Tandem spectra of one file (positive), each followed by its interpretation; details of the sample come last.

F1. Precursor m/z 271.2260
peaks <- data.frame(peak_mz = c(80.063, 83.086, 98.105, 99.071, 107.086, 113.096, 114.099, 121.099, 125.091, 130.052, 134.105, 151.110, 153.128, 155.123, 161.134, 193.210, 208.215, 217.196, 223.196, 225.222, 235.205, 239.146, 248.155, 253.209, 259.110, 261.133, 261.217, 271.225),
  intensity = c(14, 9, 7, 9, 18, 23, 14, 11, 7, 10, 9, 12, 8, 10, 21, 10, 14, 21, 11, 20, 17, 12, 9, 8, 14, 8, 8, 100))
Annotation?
Ion formula C16H31O3+; adduct and structure open. Eluted at 7.6 min.

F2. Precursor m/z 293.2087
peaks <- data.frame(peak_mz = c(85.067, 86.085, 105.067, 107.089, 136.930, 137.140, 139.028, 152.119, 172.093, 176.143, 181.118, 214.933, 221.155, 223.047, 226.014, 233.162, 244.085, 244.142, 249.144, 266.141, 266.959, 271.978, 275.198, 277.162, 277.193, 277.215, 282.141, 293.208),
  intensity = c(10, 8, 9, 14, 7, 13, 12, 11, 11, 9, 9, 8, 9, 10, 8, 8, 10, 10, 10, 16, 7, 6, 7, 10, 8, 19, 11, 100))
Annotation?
Ion formula C16H30NaO3+; adduct and structure open. This ion alone may not settle the call. Eluted at 7.7 min.

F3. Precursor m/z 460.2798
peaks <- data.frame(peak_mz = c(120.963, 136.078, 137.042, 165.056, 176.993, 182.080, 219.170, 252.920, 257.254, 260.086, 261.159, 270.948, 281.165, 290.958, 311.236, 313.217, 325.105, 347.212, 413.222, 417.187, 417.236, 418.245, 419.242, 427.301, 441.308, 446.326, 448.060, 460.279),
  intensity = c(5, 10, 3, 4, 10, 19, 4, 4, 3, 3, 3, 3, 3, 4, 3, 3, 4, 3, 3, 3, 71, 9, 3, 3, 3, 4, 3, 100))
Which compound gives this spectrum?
A weak lead: LPE O-16:1, C21H44NO6P, [M+Na]+. Eluted at 7.7 min.
Peaks:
176.993 C3H7NaO5P+
182.080 C9H12NO3+
261.159 C11H27NaO3P+
417.236 C19H39NaO6P+ (loss of C2H5N)
460.279 precursor

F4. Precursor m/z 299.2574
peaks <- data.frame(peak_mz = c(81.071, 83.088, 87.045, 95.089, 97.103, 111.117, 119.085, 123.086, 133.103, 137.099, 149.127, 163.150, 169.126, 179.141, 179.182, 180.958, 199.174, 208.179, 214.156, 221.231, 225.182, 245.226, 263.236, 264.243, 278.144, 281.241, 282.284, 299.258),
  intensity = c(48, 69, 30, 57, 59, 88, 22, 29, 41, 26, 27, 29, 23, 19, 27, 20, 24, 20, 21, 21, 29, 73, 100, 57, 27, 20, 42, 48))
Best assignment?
Ion formula C18H35O3+; adduct and structure open. Much of the strong signal is not assigned to this ion. Eluted at 7.8 min.

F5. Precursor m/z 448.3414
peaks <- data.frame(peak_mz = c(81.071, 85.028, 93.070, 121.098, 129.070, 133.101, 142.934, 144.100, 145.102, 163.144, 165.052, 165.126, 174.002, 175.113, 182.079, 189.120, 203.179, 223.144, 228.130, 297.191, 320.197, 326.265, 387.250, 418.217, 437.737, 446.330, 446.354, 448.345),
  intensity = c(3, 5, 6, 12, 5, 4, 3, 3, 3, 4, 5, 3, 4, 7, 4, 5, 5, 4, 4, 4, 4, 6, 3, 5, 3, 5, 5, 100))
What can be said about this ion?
By mass alone: 163.144 C7H19N2O2+, 145.102 C11H13+, 133.101 C10H13+, 129.070 C10H9+, 93.070 C7H9+, 85.028 C4H5O2+. No confident formula. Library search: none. Eluted at 7.7 min.

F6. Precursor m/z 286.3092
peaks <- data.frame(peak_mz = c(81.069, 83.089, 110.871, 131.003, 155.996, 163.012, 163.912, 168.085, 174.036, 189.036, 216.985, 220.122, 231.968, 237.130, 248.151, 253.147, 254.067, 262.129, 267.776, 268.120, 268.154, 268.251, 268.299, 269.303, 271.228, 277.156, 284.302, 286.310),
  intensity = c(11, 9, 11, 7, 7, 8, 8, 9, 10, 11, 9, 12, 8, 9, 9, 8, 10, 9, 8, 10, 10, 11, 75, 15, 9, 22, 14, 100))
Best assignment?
C18H40NO+; most likely C18H39NO as [M+H]+. No structure assigned. Eluted at 7.7 min.

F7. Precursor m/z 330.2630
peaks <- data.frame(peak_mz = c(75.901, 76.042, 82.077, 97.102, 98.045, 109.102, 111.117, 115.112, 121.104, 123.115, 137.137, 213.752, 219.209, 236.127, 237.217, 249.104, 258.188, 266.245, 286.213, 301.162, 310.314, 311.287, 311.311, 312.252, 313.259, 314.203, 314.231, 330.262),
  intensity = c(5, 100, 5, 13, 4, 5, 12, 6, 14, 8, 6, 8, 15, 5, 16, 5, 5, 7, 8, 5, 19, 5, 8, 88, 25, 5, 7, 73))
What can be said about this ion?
Ion formula C18H36NO4+; adduct and structure open. This scan alone may not settle the call. Eluted at 7.8 min.

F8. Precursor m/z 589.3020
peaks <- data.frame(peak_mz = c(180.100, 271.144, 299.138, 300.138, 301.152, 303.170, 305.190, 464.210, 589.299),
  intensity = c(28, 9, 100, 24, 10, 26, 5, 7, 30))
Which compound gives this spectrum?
Tentatively C=CC1=C(C)C(Cc2[nH]c(Cc3[nH]c(C=C4NC(=O)C(C)=C4CC)c(C)c3CCC(=O)O)c(CCC(=O)O)c2C)NC1=O or a related isomer (C33H40N4O6, [M+H]+). Likely class: Tetrapyrroles and derivatives. Eluted at 7.7 min.
Peaks:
180.100 C8H12N4O+•
271.144 C16H19N2O2+
299.138 C17H19N2O3+
300.138 C21H18NO+
301.152 C14H23NO6+•
303.170 C17H23N2O3+
305.190 C22H25O+
589.299 precursor

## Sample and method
Source: Mus musculus
MS platform: maXis
Study design: Fecal metabolomics of mice on high-fat or normal chow diet across NAFLD, NASH and HCC models, including knockouts of immune genes (Iga, Cd8a, Rag1) and antibiotic treatment. The design compares immune-deficient mice with wild-type controls and diets.
Strain: FVB
Extract: ethanol-water (9:1)
Method: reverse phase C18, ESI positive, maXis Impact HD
Antibiotics: none
Time: 5 months
Treatment: high-fat diet
Material: feces
Health: NASH driven HCC, TGFbRflox/flox
Title: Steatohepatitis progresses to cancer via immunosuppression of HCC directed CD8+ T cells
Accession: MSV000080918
